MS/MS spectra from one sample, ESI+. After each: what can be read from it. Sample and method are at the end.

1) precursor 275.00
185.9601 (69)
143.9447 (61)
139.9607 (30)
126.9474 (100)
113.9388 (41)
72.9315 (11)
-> Likely inorganic or metal-containing ion. RT = 4.3 min

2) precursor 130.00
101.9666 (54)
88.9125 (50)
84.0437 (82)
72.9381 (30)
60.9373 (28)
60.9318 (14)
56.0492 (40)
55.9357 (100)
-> Likely inorganic or metal-containing ion. This scan alone may not settle the call. RT = 4.3 min

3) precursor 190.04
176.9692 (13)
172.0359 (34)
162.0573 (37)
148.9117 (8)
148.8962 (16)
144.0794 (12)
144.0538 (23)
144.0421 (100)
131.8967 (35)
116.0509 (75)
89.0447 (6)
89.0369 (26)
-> Likely inorganic or metal-containing ion. This scan alone may not settle the call. RT = 4.3 min

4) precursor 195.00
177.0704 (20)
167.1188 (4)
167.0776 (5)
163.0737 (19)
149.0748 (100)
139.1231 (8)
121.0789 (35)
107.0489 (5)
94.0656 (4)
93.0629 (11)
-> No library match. No formula scored well. RT = 4.3 min

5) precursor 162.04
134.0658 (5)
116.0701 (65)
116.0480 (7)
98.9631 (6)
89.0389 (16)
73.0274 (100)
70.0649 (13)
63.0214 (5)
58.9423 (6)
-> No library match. No formula scored well. RT = 4.3 min

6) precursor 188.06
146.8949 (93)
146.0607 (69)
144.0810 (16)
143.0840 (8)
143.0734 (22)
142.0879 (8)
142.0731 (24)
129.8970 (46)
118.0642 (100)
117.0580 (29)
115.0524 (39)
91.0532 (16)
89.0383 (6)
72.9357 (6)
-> Likely inorganic or metal-containing ion. This scan alone may not settle the call. RT = 4.3 min

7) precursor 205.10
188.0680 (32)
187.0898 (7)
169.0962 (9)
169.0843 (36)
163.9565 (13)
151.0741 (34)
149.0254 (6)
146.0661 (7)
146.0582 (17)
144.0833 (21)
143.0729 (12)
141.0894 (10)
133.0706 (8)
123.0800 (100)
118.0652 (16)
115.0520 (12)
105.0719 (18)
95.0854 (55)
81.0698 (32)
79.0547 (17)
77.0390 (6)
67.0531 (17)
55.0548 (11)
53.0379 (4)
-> Likely inorganic or metal-containing ion. This scan alone may not settle the call. RT = 4.3 min

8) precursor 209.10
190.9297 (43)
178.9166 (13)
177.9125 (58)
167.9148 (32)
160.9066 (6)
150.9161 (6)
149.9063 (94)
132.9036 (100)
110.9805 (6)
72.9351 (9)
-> Likely inorganic or metal-containing ion. RT = 4.3 min

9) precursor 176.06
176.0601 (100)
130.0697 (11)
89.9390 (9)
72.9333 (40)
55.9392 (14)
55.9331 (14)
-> Likely inorganic or metal-containing ion. This scan alone may not settle the call. RT = 4.3 min

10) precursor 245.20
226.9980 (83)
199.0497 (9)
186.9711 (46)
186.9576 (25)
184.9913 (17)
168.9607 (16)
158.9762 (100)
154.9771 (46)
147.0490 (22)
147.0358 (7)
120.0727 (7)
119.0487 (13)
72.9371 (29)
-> Likely inorganic or metal-containing ion. This scan alone may not settle the call. RT = 4.3 min

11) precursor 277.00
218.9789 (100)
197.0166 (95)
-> Likely inorganic or metal-containing ion. This scan alone may not settle the call. RT = 4.3 min

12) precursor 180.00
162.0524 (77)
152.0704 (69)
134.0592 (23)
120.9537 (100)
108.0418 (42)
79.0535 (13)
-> Likely inorganic or metal-containing ion. This scan alone may not settle the call. RT = 4.3 min

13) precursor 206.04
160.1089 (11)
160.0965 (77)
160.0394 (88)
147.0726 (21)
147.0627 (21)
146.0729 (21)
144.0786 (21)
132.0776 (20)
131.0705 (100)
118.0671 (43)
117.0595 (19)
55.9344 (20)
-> Likely siloxane background ion. This scan alone may not settle the call. RT = 4.3 min

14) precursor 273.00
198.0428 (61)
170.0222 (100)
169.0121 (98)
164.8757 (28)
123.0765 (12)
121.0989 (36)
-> Likely inorganic or metal-containing ion. This scan alone may not settle the call. RT = 4.3 min

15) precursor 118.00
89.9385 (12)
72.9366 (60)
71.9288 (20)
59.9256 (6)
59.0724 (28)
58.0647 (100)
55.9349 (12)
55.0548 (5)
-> Likely inorganic or metal-containing ion. RT = 4.3 min

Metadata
Species: Mus musculus
Instrument: ABI Sciex 5600 TripleTOF
Material: serum
Genotype: wild type
Treatment: none (chow diet)
Sample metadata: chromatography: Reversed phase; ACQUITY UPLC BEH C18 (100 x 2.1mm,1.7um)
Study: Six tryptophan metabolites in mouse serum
